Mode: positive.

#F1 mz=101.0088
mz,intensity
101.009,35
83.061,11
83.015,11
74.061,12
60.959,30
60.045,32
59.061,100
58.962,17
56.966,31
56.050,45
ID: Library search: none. Formula: undetermined. Neutral losses: C3H6 to 58.962. CE 27.5.

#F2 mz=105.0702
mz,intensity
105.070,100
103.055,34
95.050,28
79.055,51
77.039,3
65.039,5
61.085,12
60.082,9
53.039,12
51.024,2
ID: Ion formula C8H9+; adduct and structure open. CE 27.5.

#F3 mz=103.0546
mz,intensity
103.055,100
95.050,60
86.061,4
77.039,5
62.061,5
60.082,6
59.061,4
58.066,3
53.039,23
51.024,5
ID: Tentative composition C8H7+. The call may need more than this one scan. CE 27.5.

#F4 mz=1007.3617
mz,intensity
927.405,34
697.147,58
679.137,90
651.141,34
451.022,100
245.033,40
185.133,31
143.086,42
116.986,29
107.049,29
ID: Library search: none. Formula: undetermined. Neutral losses: SO3 to 927.405. Small ions: 143.086 C11H11+, 107.049 C7H7O+. CE 27.5.

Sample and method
Source given for the study: Taraxacum mongolicum
Mass spectrometer: Q Exactive
Dataset: Reference metabolome of Taraxacum mongolicum, several tissues, redundant spectra removed
